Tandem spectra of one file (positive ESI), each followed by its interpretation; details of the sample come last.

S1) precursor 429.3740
85.102,27 95.087,27 137.098,37 149.096,67(C10H13O+) 163.113,125 165.092,589(C10H13O2+) 166.097,52 175.112,31(C12H15O+) 177.093,69 191.111,57 201.127,25(C14H17O+) 205.123,56 219.140,65 233.156,35 275.201,28(C18H27O2+ (C11H22 lost)) 317.245,37(C21H33O2+ (C8H16 lost)) 411.363,28(C29H47O+ (H2O lost)) 429.374,1000(C29H49O2+ precursor)
Annotation?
The ion is C29H49O2+. A better scan would help confirm this. Estimated probability 0.96. Observed at 496 s.

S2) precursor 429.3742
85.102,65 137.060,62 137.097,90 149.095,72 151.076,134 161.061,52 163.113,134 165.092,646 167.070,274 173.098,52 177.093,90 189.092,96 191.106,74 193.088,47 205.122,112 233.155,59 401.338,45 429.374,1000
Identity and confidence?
Tentative composition C29H49O2+. Observed at 500 s.

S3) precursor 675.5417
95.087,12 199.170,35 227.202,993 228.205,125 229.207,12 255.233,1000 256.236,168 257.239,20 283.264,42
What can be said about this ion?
Tentative composition C38H75O9+. Another ion of the same compound would help confirm this. Observed at 502 s.

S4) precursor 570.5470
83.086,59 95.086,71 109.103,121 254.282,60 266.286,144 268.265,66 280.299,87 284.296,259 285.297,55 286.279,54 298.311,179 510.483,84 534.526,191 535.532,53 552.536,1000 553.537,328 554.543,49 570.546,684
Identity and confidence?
Precursor loses H2O to 552.536, 2 H2O to 534.526. Fragments with one fitting formula: 95.086 C7H11+, 83.086 C6H11+. Observed at 518 s.

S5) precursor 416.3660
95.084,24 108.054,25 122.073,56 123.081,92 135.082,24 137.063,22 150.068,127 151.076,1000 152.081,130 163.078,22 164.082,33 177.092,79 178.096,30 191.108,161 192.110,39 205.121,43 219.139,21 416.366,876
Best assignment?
Fragments with one fitting formula: 151.076 C9H11O2+, 123.081 C8H11O+. Observed at 530 s.

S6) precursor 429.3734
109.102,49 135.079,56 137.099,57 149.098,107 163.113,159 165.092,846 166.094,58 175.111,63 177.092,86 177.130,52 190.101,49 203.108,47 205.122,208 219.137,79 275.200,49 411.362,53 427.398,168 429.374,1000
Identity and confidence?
The ion is C29H49O2+. A better scan would help confirm this. Observed at 533 s.

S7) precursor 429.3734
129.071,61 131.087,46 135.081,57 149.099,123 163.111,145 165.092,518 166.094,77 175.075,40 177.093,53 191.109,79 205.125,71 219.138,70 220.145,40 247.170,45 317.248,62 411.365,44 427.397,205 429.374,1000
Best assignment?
The ion is C29H49O2+. Observed at 534 s.

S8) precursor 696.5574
76.040,58(C2H6NO2+) 109.103,16 133.102,31 135.117,27 147.119,38 149.136,20 158.081,28 163.149,18 201.164,17 213.165,34 323.274,58(C24H35+) 324.273,20 341.284,122(C24H37O+) 342.288,51 414.301,35 416.317,1000(C26H42NO3+) 417.321,296 418.322,39
Identity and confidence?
[M+H]+ of C44H73NO5; probably CCCCCC=CCC=CCCCCCCCC(=O)OC1CCC2(C)C(CCC3C2CCC2(C)C(C(C)CCC(=O)NCC(=O)O)CCC32)C1 or a near isomer. Class: Steroids and steroid derivatives. Estimated probability 0.73. Observed at 535 s.
Ranked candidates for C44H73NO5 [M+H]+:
  CCCCCC=CCC=CCCCCCCCC(=O)OC1CCC2(C)C(CCC3C2CCC2(C)C(C(C)CCC(=O)NCC(=O)O)CCC32)C1 73%
  none of these 27%

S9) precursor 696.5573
76.040,52 135.116,24 147.117,28 149.133,21 158.083,22 161.134,18 163.149,33 177.131,18 189.166,25 241.194,19 323.276,95 324.279,35 341.283,137(C24H37O+) 342.285,40 414.296,25 416.317,1000(C26H42NO3+) 417.322,292 418.320,27
Which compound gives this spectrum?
[M+H]+ of C44H73NO5; probably CCCCCC=CCC=CCCCCCCCC(=O)OC1CCC2(C)C(CCC3C2CCC2(C)C(C(C)CCC(=O)NCC(=O)O)CCC32)C1 or a near isomer. Estimated probability 0.72. Observed at 536 s.
Ranked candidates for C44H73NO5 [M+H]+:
  CCCCCC=CCC=CCCCCCCCC(=O)OC1CCC2(C)C(CCC3C2CCC2(C)C(C(C)CCC(=O)NCC(=O)O)CCC32)C1 72%
  none of these 28%

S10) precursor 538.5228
95.085,50(C7H11+) 252.266,100 256.265,49 264.270,1000(C18H34N+) 265.273,142 268.267,66 269.266,42 270.281,106 282.279,169(C18H36NO+) 283.278,56 288.291,65 502.503,49 518.404,53 520.508,506(C34H66NO2+ (H2O lost)) 521.512,147 522.531,46 536.441,39 538.519,184(C34H68NO3+ precursor)
Annotation?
Tentatively the lipid Cer 34:1;O2 (C34H67NO3, [M+H]+). A better scan would help confirm this. Estimated probability 0.61. Observed at 536 s.

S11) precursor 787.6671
283.264,1000(C18H35O2+) 284.267,180 285.272,13 311.295,964(C20H39O2+) 312.298,183 313.302,21
Annotation?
[M+H]+ of C46H90O9; a weak lead is CCCCCCCCCCCCCCCCCC(=O)OCCOCCOCCOCCOCCOCCOC(=O)CCCCCCCCCCCCCCC or something close to it. Estimated probability 0.65. Observed at 541 s.
Ranked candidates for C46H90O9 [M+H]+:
  CCCCCCCCCCCCCCCCCC(=O)OCCOCCOCCOCCOCCOCCOC(=O)CCCCCCCCCCCCCCC 65%
  none of these 35%

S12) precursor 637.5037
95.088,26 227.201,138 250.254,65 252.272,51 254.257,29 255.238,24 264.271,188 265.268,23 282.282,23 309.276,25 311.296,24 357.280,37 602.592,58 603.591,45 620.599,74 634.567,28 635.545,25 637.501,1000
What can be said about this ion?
Unknown. Observed at 549 s.

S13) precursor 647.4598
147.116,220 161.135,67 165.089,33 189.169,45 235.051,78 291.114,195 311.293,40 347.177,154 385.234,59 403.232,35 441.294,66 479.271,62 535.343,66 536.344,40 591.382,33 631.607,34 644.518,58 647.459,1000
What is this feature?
The ion is C42H64O3P+. A better scan would help confirm this. Observed at 551 s.

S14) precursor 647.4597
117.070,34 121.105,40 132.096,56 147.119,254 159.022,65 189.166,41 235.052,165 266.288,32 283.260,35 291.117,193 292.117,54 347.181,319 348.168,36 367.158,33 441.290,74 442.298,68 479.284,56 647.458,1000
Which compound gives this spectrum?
The ion is C42H64O3P+. A better scan would help confirm this. Observed at 552 s.

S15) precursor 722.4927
147.120,43 251.048,171 327.078,428 328.080,46 363.167,71 383.144,234 384.142,45 439.203,550(C26H32O4P+) 440.208,173 495.265,1000(C30H40O4P+) 496.266,283 551.329,157(C34H48O4P+ (C10H21NO lost)) 607.392,230(C38H56O4P+ (C6H13NO lost)) 608.395,122(C38H57O4P+•) 663.454,901(C42H64O4P+ (C2H5NO lost)) 664.457,448 665.460,61 685.433,87
Annotation?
Tentative composition C44H69NO5P+. Estimated probability 0.58. Observed at 558 s.

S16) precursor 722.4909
251.047,213 327.077,306(C18H16O4P+) 328.086,38 383.145,195 384.148,54 439.204,514(C26H32O4P+) 440.212,115(C26H33O4P+•) 495.264,818(C30H40O4P+) 496.271,333(C30H41O4P+•) 497.274,50 551.330,120(C34H48O4P+ (C10H21NO lost)) 552.341,55 607.390,306(C38H56O4P+ (C6H13NO lost)) 608.396,113 663.455,1000(C42H64O4P+ (C2H5NO lost)) 664.457,449 665.454,73 685.429,67
Which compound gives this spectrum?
Tentative composition C44H69NO5P+. Estimated probability 0.58. Observed at 560 s.

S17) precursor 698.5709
76.041,153 81.070,60(C6H9+) 121.100,83(C9H13+) 123.118,56 133.102,69 135.119,111 157.099,54 213.162,51(C16H21+) 229.192,63 323.274,168(C24H35+) 324.287,81 341.285,297(C24H37O+) 342.282,56 414.301,73(C26H40NO3+) 416.316,1000(C26H42NO3+) 417.322,346 418.328,50(C26H44NO3+) 678.643,66
Which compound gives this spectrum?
[M+H]+ of C44H75NO5; a weak lead is CCCCCCCCC=CCCCCCCCC(=O)OC1CCC2(C)C(CCC3C2CCC2(C)C(C(C)CCC(=O)NCC(=O)O)CCC32)C1 or something close to it. Class: Steroids and steroid derivatives. Estimated probability 0.61. Observed at 564 s.
Ranked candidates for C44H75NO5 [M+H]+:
  CCCCCCCCC=CCCCCCCCC(=O)OC1CCC2(C)C(CCC3C2CCC2(C)C(C(C)CCC(=O)NCC(=O)O)CCC32)C1 61%
  none of these 39%

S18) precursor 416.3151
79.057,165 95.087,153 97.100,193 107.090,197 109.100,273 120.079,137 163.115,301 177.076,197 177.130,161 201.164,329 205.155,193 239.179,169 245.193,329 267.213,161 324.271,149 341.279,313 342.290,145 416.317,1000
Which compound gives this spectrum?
Tentative composition C26H42NO3+. Observed at 564 s.

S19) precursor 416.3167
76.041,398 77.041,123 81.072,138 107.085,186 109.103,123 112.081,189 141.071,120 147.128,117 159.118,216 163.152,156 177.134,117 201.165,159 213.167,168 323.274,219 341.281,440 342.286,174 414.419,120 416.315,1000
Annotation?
The ion is C26H42NO3+. Observed at 565 s.

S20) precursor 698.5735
76.041,60 121.102,29 135.117,23 147.119,27 149.132,32 159.117,31 161.133,23 163.148,25 175.151,29 203.181,22 213.163,23 217.196,31 323.276,81 341.286,175 342.290,50 416.317,1000(C26H42NO3+) 417.321,296 418.322,27
What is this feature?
[M+H]+ of C44H75NO5; a weak lead is CCCCCCCCC=CCCCCCCCC(=O)OC1CCC2(C)C(CCC3C2CCC2(C)C(C(C)CCC(=O)NCC(=O)O)CCC32)C1 or something close to it. Class: Steroids and steroid derivatives. Estimated probability 0.65. Observed at 565 s.
Ranked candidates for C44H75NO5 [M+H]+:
  CCCCCCCCC=CCCCCCCCC(=O)OC1CCC2(C)C(CCC3C2CCC2(C)C(C(C)CCC(=O)NCC(=O)O)CCC32)C1 65%
  none of these 35%

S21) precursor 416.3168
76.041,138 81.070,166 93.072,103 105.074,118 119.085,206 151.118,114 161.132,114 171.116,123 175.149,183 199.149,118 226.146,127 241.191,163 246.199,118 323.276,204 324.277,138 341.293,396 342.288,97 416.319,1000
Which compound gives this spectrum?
Fragments with one fitting formula: 171.116 C13H15+, 161.132 C12H17+, 119.085 C9H11+, 81.070 C6H9+. Observed at 565 s.

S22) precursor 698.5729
76.040,60(C2H6NO2+) 133.104,24 135.118,31 145.100,27 149.135,23 159.118,27 161.136,37 177.131,24 201.166,25 213.165,23 241.198,26 323.275,47 324.278,28 341.284,198(C24H37O+) 342.289,37 416.317,1000(C26H42NO3+) 417.324,269(C26H43NO3+•) 418.324,51
What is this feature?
[M+H]+ of C44H75NO5; a weak lead is CCCCCCCCC=CCCCCCCCC(=O)OC1CCC2(C)C(CCC3C2CCC2(C)C(C(C)CCC(=O)NCC(=O)O)CCC32)C1 or something close to it. Estimated probability 0.64. Observed at 566 s.
Ranked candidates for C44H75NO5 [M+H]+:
  CCCCCCCCC=CCCCCCCCC(=O)OC1CCC2(C)C(CCC3C2CCC2(C)C(C(C)CCC(=O)NCC(=O)O)CCC32)C1 64%
  none of these 36%

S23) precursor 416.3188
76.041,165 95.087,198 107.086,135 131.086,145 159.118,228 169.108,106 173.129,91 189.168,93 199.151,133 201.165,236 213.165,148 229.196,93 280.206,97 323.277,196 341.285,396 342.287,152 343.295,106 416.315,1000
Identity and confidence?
Precursor loses C2H5NO2 to 341.285. Fragments with one fitting formula: 169.108 C7H13N4O+, 131.086 C10H11+. Observed at 566 s.

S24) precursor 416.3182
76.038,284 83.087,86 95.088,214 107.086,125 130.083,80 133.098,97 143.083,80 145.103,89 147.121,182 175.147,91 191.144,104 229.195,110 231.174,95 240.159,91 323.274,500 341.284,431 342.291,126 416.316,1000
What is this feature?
The ion is C26H42NO3+. A better scan would help confirm this. Observed at 567 s.

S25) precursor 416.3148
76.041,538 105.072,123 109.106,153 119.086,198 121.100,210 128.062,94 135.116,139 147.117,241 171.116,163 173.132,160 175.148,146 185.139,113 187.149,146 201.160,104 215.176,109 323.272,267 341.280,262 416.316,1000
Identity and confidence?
The ion is C26H42NO3+. Observed at 567 s.

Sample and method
Sample origin: Homo sapiens
Mass spectrometer: maXis
Method: maXis QTOF LC-MS
Data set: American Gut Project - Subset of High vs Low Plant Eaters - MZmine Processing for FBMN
